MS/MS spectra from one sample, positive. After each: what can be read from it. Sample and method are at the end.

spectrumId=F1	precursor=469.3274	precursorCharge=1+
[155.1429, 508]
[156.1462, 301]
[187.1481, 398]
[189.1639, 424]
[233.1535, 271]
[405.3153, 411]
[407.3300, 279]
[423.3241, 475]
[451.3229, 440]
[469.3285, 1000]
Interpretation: Small ions: 155.1429 C10H19O+. Formula: undetermined. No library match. It comes off at 5.2 min.

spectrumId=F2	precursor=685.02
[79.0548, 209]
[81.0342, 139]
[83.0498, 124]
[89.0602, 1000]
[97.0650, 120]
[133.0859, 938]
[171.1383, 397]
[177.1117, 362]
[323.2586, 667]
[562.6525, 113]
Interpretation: Small ions: 171.1383 C10H19O2+, 133.0859 C6H13O3+, 97.0650 C6H9O+, 89.0602 C4H9O2+, 79.0548 C6H7+. Often a marker: 133.0859 (polyethylene glycol unit), 89.0602 (polyethylene glycol unit); isomers are possible. Formula: undetermined. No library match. It comes off at 5.7 min.

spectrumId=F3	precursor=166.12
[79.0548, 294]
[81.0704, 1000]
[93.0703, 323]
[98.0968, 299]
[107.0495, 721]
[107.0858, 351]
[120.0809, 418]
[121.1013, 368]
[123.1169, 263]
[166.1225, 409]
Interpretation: Small ions: 120.0809 C8H10N+, 98.0968 C6H12N+. Often a marker: 120.0809 (phenylalanine immonium); isomers are possible. Formula: undetermined. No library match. It comes off at 4.9 min.

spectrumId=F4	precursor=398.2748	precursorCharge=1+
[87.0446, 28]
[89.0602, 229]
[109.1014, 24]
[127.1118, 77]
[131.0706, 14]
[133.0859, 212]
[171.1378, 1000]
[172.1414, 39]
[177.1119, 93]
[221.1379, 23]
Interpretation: Small ions: 171.1378 C10H19O2+, 133.0859 C6H13O3+, 127.1118 C8H15O+, 89.0602 C4H9O2+. Often a marker: 133.0859 (polyethylene glycol unit), 89.0602 (polyethylene glycol unit); isomers are possible. Formula: undetermined. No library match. It comes off at 5.6 min.

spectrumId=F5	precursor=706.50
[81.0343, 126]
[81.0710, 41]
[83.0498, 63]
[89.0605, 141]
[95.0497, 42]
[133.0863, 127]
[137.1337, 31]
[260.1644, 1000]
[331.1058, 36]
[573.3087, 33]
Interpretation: Small ions: 133.0863 C6H13O3+. Formula: undetermined. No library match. It comes off at 5.3 min.

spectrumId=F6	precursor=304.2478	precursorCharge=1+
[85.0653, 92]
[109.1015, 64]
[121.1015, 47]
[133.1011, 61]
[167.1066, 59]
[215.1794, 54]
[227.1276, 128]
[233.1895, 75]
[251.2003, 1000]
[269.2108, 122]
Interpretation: Small ions: 85.0653 C5H9O+. Formula: undetermined. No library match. It comes off at 4.9 min.

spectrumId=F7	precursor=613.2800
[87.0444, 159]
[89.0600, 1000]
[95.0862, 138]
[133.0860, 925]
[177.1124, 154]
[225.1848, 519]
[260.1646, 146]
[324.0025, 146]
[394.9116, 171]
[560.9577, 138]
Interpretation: Small ions: 133.0860 C6H13O3+, 89.0600 C4H9O2+, 87.0444 C4H7O2+. Often a marker: 133.0860 (polyethylene glycol unit), 89.0600 (polyethylene glycol unit); isomers are possible. Formula: undetermined. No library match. It comes off at 5.4 min.

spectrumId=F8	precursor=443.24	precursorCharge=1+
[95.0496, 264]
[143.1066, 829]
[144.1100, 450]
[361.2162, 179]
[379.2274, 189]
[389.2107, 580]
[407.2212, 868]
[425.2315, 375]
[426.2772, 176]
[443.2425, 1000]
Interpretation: Small ions: 143.1066 C8H15O2+, 95.0496 C6H7O+. Formula: undetermined. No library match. It comes off at 4.8 min.

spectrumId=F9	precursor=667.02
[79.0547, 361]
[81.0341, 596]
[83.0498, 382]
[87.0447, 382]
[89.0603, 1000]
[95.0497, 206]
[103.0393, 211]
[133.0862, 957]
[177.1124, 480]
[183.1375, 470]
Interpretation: Small ions: 133.0862 C6H13O3+, 103.0393 C4H7O3+, 95.0497 C6H7O+, 89.0603 C4H9O2+, 87.0447 C4H7O2+, 81.0341 C5H5O+, 79.0547 C6H7+. Often a marker: 133.0862 (polyethylene glycol unit), 89.0603 (polyethylene glycol unit); isomers are possible. Formula: undetermined. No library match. It comes off at 5.0 min.

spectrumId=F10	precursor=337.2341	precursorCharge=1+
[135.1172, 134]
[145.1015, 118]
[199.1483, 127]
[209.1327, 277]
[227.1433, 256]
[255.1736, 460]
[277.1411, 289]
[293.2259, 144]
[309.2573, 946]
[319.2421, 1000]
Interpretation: Small ions: 135.1172 C10H15+. Formula: undetermined. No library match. It comes off at 5.8 min.

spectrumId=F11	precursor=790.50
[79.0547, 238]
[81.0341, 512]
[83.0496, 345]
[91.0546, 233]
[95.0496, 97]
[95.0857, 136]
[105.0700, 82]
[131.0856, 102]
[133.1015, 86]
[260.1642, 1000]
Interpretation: Small ions: 133.1015 C10H13+, 131.0856 C10H11+, 105.0700 C8H9+, 95.0857 C7H11+, 95.0496 C6H7O+, 91.0546 C7H7+, 83.0496 C5H7O+, 81.0341 C5H5O+, 79.0547 C6H7+. Often a marker: 91.0546 (benzyl or tropylium); isomers are possible. Formula: undetermined. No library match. It comes off at 5.3 min.

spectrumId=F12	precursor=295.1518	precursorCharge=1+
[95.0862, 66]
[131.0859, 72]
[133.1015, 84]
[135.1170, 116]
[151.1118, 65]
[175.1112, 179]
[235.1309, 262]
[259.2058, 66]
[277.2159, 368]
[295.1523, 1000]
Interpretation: Small ions: 151.1118 C10H15O+, 135.1170 C10H15+, 133.1015 C10H13+, 131.0859 C10H11+. Formula: undetermined. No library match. It comes off at 5.2 min.

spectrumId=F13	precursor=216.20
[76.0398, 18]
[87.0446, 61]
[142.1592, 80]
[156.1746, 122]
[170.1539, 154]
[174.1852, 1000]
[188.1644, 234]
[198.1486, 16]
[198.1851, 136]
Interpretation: Formula: undetermined. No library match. It comes off at 5.1 min.

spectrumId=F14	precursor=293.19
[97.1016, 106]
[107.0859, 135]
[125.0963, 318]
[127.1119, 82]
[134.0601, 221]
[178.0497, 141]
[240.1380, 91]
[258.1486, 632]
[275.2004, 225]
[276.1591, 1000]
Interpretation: Small ions: 127.1119 C8H15O+, 107.0859 C8H11+, 97.1016 C7H13+. Formula: undetermined. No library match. It comes off at 5.6 min.

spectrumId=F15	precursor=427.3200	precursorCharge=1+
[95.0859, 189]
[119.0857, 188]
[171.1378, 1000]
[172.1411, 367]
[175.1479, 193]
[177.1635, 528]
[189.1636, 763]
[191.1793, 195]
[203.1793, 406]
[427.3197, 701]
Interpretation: Small ions: 171.1378 C10H19O2+, 119.0857 C9H11+, 95.0859 C7H11+. Formula: undetermined. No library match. It comes off at 5.7 min.

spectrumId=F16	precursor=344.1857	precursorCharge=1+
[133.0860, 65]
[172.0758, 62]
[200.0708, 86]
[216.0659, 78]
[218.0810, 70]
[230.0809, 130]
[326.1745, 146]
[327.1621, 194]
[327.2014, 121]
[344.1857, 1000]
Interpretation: Small ions: 133.0860 C6H13O3+. Often a marker: 133.0860 (polyethylene glycol unit); isomers are possible. Formula: undetermined. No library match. It comes off at 5.0 min.

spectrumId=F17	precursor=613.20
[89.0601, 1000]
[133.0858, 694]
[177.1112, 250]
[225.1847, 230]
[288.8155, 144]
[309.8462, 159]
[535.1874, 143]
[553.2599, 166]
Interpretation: Small ions: 133.0858 C6H13O3+, 89.0601 C4H9O2+. Often a marker: 133.0858 (polyethylene glycol unit), 89.0601 (polyethylene glycol unit); isomers are possible. Formula: undetermined. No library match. It comes off at 5.4 min.

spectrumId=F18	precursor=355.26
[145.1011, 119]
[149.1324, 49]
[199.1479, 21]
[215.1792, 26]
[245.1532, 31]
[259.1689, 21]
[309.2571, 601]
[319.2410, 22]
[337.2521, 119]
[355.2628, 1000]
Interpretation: Small ions: 149.1324 C11H17+, 145.1011 C11H13+. Formula: undetermined. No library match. It comes off at 5.8 min.

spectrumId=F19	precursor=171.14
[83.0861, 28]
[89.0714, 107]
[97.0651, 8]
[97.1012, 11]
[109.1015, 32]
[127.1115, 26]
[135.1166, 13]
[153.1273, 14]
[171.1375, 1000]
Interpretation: Small ions: 109.1015 C8H13+, 97.1012 C7H13+, 97.0651 C6H9O+, 83.0861 C6H11+. Formula: undetermined. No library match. It comes off at 5.5 min.

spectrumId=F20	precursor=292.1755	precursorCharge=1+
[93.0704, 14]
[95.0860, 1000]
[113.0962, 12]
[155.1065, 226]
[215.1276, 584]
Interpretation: Small ions: 155.1065 C9H15O2+, 95.0860 C7H11+. Formula: undetermined. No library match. It comes off at 5.0 min.

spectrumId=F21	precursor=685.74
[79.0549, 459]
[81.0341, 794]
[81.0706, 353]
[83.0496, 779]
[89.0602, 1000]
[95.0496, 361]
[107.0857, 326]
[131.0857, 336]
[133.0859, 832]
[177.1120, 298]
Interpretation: Small ions: 133.0859 C6H13O3+, 131.0857 C10H11+, 107.0857 C8H11+, 95.0496 C6H7O+, 89.0602 C4H9O2+, 83.0496 C5H7O+, 81.0341 C5H5O+, 79.0549 C6H7+. Often a marker: 133.0859 (polyethylene glycol unit), 89.0602 (polyethylene glycol unit); isomers are possible. Formula: undetermined. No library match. It comes off at 5.3 min.

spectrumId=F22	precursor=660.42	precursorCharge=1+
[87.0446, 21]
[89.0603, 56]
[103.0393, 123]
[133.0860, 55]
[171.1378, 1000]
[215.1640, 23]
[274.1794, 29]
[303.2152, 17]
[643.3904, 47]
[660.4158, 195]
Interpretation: Small ions: 171.1378 C10H19O2+, 133.0860 C6H13O3+, 103.0393 C4H7O3+, 89.0603 C4H9O2+. Formula: undetermined. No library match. It comes off at 5.7 min.

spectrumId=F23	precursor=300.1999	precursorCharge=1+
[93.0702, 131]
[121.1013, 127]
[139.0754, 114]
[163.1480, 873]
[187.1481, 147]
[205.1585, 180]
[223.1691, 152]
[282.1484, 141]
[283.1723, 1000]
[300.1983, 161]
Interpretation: Small ions: 163.1480 C12H19+, 121.1013 C9H13+, 93.0702 C7H9+. Formula: undetermined. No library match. It comes off at 5.2 min.

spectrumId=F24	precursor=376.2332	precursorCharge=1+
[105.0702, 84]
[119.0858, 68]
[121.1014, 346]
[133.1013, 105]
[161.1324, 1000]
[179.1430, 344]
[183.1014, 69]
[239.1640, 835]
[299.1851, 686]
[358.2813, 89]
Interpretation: Small ions: 161.1324 C12H17+, 133.1013 C10H13+, 121.1014 C9H13+, 119.0858 C9H11+, 105.0702 C8H9+. Formula: undetermined. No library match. It comes off at 5.4 min.

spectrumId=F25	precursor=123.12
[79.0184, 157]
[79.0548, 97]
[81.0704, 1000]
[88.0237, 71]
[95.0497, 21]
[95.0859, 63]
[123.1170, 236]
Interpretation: Formula: undetermined. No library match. It comes off at 5.8 min.

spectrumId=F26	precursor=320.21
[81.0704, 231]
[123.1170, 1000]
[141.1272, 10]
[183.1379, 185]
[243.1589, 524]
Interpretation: Small ions: 123.1170 C9H15+, 81.0704 C6H9+. Formula: undetermined. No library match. It comes off at 5.7 min.

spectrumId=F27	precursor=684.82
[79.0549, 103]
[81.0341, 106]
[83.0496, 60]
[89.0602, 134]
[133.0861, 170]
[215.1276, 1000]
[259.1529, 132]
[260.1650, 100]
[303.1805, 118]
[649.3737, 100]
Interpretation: Small ions: 133.0861 C6H13O3+, 89.0602 C4H9O2+, 83.0496 C5H7O+, 81.0341 C5H5O+, 79.0549 C6H7+. Often a marker: 133.0861 (polyethylene glycol unit); isomers are possible. Formula: undetermined. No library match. It comes off at 5.4 min.

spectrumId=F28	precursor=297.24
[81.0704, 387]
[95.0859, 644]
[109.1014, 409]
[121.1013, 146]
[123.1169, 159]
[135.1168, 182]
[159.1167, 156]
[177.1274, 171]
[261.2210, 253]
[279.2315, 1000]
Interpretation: Small ions: 95.0859 C7H11+, 81.0704 C6H9+. Formula: undetermined. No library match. It comes off at 5.2 min.

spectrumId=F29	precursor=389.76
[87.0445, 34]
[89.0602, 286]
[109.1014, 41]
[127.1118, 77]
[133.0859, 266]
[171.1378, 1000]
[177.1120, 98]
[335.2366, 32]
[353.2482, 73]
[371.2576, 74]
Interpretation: Small ions: 171.1378 C10H19O2+, 133.0859 C6H13O3+, 127.1118 C8H15O+, 89.0602 C4H9O2+. Often a marker: 133.0859 (polyethylene glycol unit), 89.0602 (polyethylene glycol unit); isomers are possible. Formula: undetermined. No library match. It comes off at 5.6 min.

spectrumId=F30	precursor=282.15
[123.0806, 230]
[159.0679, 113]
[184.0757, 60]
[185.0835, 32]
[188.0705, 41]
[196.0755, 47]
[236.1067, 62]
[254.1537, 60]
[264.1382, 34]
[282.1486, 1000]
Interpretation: Reads as calcium adduct ion (CaC15H25NNa+). (p = 0.59). It comes off at 5.5 min.

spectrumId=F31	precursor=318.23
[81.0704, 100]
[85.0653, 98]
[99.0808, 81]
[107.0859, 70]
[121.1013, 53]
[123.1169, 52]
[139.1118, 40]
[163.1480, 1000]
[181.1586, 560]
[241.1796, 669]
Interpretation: Small ions: 123.1169 C9H15+, 107.0859 C8H11+, 99.0808 C6H11O+, 85.0653 C5H9O+, 81.0704 C6H9+. Formula: undetermined. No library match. It comes off at 5.7 min.

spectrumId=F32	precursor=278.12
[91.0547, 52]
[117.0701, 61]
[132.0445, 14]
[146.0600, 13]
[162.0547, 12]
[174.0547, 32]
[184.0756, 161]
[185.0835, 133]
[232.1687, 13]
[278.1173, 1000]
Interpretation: Small ions: 117.0701 C9H9+, 91.0547 C7H7+. Often a marker: 91.0547 (benzyl or tropylium); isomers are possible. Formula: undetermined. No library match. It comes off at 4.8 min.

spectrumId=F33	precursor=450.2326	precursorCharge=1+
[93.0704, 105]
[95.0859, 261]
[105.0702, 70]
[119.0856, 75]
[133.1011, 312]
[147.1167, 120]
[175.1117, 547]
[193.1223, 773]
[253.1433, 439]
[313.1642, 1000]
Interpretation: Small ions: 147.1167 C11H15+, 133.1011 C10H13+, 119.0856 C9H11+, 105.0702 C8H9+, 95.0859 C7H11+, 93.0704 C7H9+. Formula: undetermined. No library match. It comes off at 4.9 min.

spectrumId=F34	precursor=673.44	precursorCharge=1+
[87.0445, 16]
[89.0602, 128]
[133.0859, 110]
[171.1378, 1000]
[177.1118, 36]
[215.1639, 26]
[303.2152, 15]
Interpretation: Small ions: 171.1378 C10H19O2+, 133.0859 C6H13O3+, 89.0602 C4H9O2+. Formula: undetermined. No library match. It comes off at 5.6 min.

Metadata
Sample origin: Homo sapiens
Instrument: Q Exactive
Method: Q Exactive
Material: feces
Study: AMG SeedGrant
Tags: fecal, American gut, uk gut
